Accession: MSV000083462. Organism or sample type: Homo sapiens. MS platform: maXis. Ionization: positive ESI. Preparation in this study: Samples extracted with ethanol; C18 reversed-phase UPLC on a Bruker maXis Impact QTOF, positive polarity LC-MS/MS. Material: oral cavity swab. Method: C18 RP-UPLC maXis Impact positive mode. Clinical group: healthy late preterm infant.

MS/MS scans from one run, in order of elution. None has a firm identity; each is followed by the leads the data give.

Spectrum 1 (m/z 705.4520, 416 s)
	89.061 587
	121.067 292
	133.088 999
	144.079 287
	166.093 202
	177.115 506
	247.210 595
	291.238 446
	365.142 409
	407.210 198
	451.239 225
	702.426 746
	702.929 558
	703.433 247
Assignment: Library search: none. No formula scored well. Small ions: 89.061 C4H9O2+.

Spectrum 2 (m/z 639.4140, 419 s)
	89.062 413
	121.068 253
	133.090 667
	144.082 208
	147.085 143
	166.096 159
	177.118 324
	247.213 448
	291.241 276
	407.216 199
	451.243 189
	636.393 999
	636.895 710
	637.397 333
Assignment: Best ion formula, uncertain: C33H60NaO10+. A better scan would help confirm this.

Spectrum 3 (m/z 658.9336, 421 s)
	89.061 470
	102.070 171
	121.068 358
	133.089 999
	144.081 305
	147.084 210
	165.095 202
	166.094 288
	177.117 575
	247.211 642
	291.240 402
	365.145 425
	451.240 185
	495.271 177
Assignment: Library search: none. No formula scored well. Small ions: 144.081 C10H10N+.

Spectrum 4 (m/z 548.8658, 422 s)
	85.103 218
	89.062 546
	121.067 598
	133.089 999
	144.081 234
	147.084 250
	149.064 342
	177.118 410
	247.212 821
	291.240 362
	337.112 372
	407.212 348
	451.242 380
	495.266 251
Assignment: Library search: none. No formula scored well. Small ions: 85.103 C6H13+.

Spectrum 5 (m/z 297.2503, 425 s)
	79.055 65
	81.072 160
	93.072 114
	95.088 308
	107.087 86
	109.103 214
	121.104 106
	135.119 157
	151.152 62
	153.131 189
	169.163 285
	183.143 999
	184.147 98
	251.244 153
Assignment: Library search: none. No formula scored well. Losses from the precursor: CH2O2 to 251.244. Small ions: 79.055 C6H7+.

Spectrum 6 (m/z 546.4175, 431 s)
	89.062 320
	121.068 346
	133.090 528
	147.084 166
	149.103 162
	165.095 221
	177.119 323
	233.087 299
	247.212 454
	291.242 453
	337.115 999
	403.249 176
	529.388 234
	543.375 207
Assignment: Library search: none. No formula scored well. Losses from the precursor: NH3 to 529.388.

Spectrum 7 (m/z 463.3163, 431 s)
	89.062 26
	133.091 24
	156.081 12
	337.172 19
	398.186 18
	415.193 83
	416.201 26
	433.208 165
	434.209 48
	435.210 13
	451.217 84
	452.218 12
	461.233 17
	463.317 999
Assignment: Best ion formula, uncertain: C24H44N2NaO5+. Another ion of the same compound would help confirm this.

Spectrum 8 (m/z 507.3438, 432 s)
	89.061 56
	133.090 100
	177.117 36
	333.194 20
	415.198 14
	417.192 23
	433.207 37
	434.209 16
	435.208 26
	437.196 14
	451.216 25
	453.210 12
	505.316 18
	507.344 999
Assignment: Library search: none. No formula scored well.
